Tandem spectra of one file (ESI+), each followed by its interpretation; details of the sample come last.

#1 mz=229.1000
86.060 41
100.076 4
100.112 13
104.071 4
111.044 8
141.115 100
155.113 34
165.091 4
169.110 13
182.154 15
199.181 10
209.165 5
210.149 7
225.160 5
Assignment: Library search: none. Formula: undetermined. Small ions: 111.044 C6H7O2+, 100.112 C6H14N+, 86.060 C4H8NO+. Eluted at 229 s.

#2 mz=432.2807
87.044 5 C4H7O2+
89.060 100 C4H9O2+ from *CCOCCO
133.086 74 C6H13O3+ from *CCOCCOCCO
177.112 21 C8H17O4+ from *CCOCCOCCOCCO
221.139 3
415.254 20 C18H39O10+ (NH3 lost)
Assignment: Likely Nonaethylene glycol, OCCOCCOCCOCCOCCOCCOCCOCCOCCO (C18H38O10, [M+NH4]+). Likely class: Organooxygen compounds. Confidence 0.88. Eluted at 230 s.
Structure candidates for C18H38O10 [M+NH4]+, most likely first: Nonaethylene glycol, OCCOCCOCCOCCOCCOCCOCCOCCOCCO 0.88; none of these 0.12

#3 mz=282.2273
101.060 4 C5H9O2+
103.075 80 C5H11O2+
117.091 27 C6H13O2+
121.086 6 C5H13O3+
161.118 25
179.128 8 C8H19O4+
219.159 4
237.170 100 C11H25O5+ (C2H7N lost)
264.122 3
Assignment: C13H32NO5+; most likely C13H28O5 as [M+NH4]+. No structure assigned. Confidence 0.76. Eluted at 231 s.

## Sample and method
Species: Pseudo-nitzschia subpacifica
MS platform: Q-Exactive
This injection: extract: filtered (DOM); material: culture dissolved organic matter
Study: Pseudonitzschia Metabolomes
Tags: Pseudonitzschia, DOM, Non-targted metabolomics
